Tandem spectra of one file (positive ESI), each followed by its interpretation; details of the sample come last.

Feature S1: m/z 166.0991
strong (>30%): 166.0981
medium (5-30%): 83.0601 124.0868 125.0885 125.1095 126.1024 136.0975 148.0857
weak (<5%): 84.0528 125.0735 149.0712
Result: Ion C8H12N3O+, likely [M+H]+ of C8H11N3O; structure open. A better scan would help confirm this. Estimated probability 0.73. tR 798 s.
Possible structures for C8H11N3O [M+H]+ (probability): N-(2,5-dimethylpyrimidin-4-yl)acetamide, CC(=O)Nc1nc(C)ncc1C (in silico), p=6% | CC(=O)Nc1cnc(C)nc1C (in silico), p=3% | CC(=O)Nc1nc(C)cnc1C (in silico), p=3% | something else, p=88%
Peak assignments: 166.0981 = C8H12N3O+ precursor | 149.0712 = C8H9N2O+ | 124.0868 = C6H10N3+ | 83.0601 = C4H7N2+

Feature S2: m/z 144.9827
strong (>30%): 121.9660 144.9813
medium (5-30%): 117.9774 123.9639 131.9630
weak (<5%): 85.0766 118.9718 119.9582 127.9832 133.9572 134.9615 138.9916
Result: Likely inorganic or metal-containing ion. Estimated probability 0.80. tR 799 s.

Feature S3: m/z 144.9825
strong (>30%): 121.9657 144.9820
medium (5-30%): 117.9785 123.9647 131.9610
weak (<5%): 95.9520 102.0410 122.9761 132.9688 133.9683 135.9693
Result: Likely inorganic or metal-containing ion. Estimated probability 0.80. tR 800 s.

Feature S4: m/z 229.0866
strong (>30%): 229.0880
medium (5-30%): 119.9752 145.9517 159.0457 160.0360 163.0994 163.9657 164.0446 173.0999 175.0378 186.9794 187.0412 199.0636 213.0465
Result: Best ion formula, uncertain: C14H13O3+. tR 800 s.

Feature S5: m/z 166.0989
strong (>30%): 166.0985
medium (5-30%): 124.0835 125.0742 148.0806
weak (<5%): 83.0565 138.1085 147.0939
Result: Best ion formula, uncertain: C8H12N3O+. A better scan would help confirm this. tR 801 s.

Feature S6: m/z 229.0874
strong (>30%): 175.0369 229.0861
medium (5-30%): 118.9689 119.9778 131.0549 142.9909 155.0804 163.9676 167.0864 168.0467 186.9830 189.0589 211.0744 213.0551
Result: Best ion formula, uncertain: C14H13O3+. tR 802 s.

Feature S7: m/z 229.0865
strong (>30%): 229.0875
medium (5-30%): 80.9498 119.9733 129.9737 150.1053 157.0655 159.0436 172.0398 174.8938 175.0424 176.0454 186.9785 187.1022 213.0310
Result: Best ion formula, uncertain: C14H13O3+. tR 805 s.

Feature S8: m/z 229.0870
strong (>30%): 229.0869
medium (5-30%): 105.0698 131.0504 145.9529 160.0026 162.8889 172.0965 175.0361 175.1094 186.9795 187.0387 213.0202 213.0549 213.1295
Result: Ion C14H13O3+, likely [M+H]+ of C14H12O3; structure open. tR 806 s.

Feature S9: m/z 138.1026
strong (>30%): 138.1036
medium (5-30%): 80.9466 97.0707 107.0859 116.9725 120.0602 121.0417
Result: Best ion formula, uncertain: C7H12N3+. A better scan would help confirm this. tR 809 s.

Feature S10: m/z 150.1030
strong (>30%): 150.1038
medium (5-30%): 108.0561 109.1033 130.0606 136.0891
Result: Ion C8H12N3+, likely [M+H]+ of C8H11N3; structure open. tR 811 s.

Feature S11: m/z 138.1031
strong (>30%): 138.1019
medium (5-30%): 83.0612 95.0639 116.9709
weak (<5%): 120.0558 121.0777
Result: Ion C7H12N3+, likely [M+H]+ of C7H11N3; structure open. tR 813 s.

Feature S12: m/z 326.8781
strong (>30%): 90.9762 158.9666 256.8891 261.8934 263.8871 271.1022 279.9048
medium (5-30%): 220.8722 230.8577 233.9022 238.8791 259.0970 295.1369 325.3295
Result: Best ion formula, uncertain: C9H5Cl2O3S3+. tR 814 s.

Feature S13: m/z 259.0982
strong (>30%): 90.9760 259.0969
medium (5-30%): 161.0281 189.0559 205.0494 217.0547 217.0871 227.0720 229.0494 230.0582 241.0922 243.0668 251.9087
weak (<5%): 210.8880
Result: Ion formula C15H15O4+; adduct and structure open. tR 814 s.

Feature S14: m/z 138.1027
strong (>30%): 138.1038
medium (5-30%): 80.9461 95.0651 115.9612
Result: Ion C7H12N3+, likely [M+H]+ of C7H11N3; structure open. tR 815 s.

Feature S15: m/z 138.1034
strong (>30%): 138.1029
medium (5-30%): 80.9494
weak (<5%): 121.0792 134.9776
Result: Best ion formula, uncertain: C7H12N3+. tR 816 s.

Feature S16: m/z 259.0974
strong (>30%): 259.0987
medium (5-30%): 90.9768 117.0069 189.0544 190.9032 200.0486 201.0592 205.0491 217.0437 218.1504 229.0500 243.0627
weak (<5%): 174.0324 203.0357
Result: Ion C15H15O4+, likely [M+H]+ of C15H14O4; structure open. tR 817 s.

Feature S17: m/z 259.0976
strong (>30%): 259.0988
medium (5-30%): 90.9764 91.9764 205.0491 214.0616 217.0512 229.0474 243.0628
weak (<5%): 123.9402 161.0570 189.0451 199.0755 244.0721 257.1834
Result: Ion C15H15O4+, likely [M+H]+ of C15H14O4; structure open. tR 818 s.

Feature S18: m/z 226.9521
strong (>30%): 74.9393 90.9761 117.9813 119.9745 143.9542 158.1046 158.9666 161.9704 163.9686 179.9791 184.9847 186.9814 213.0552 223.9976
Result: Likely inorganic or metal-containing ion. A better scan would help confirm this. Estimated probability 0.78. tR 822 s.

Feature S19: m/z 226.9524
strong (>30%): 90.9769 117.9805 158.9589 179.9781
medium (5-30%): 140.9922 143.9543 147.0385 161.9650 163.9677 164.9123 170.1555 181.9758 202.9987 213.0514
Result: Likely inorganic or metal-containing ion. A better scan would help confirm this. Estimated probability 0.78. tR 824 s.

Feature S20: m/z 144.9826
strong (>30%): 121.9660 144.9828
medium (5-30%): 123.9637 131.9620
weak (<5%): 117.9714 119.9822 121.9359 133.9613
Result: Likely inorganic or metal-containing ion. Estimated probability 0.80. tR 832 s.

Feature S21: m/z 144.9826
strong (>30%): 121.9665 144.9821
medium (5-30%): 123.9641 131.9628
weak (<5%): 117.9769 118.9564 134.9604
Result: Likely inorganic or metal-containing ion. Estimated probability 0.80. tR 833 s.

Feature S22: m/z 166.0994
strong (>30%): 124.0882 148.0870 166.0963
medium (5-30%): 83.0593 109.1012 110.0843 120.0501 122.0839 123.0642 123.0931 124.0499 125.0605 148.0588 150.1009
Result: Losses from the precursor: C2H2O to 124.0882, HNCO to 123.0931. Small ions: 148.0870 C8H10N3+, 125.0605 C7H9O2+, 109.1012 C8H13+. Formula: undetermined. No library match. tR 833 s.

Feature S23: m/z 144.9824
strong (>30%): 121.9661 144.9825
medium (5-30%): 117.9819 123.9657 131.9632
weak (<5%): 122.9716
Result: Likely inorganic or metal-containing ion. Estimated probability 0.80. tR 834 s.

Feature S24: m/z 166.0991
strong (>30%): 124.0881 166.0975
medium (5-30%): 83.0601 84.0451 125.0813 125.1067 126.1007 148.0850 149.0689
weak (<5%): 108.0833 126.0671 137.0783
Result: Ion C8H12N3O+, likely [M+H]+ of C8H11N3O; structure open. A better scan would help confirm this. Estimated probability 0.70. tR 835 s.
Possible structures for C8H11N3O [M+H]+ (probability): N-(2,5-dimethylpyrimidin-4-yl)acetamide, CC(=O)Nc1nc(C)ncc1C (in silico), p=6% | CC(=O)Nc1cnc(C)nc1C (in silico), p=3% | CC(=O)Nc1nc(C)cnc1C (in silico), p=3% | something else, p=88%
Peak assignments: 166.0975 = C8H12N3O+ precursor | 126.0671 = C5H8N3O+ | 124.0881 = C6H10N3+ | 84.0451 = C4H6NO+ | 83.0601 = C4H7N2+

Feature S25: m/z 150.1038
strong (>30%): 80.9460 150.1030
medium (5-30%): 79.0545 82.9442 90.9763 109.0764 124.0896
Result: Best ion formula, uncertain: C8H12N3+. A better scan would help confirm this. tR 837 s.

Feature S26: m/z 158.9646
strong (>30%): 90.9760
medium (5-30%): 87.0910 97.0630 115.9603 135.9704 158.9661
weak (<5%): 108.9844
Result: Probably not a sample metabolite as such: salt cluster ion, C2H2O4Na3+. A better scan would help confirm this. Estimated probability 0.95. tR 841 s.

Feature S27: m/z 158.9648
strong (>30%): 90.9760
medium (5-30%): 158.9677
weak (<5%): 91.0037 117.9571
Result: Probably not a sample metabolite as such: salt cluster ion, C2H2O4Na3+. A better scan would help confirm this. Estimated probability 0.85. tR 842 s.

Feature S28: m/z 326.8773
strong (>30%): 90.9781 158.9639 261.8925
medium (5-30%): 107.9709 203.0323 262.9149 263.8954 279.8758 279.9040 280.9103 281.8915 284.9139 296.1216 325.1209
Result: Probably not a sample metabolite as such: salt cluster ion, C2H4O4Cl2F3Na3K+. A better scan would help confirm this. Estimated probability 0.93. tR 842 s.

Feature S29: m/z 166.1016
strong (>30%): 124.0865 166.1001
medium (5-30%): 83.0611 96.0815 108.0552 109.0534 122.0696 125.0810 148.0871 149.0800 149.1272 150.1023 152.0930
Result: Formula: undetermined. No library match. tR 844 s.

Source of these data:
Organism or sample type: Citrus sinensis
Instrument: maXis 4G
Preparation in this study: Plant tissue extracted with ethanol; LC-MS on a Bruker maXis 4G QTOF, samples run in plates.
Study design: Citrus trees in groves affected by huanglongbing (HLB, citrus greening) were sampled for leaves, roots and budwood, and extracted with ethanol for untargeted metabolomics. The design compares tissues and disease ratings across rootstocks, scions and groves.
This injection: genotype: rootstock: Swingle; strain: Hamlin; material: Budwood; hlb disease rating: 1
Project: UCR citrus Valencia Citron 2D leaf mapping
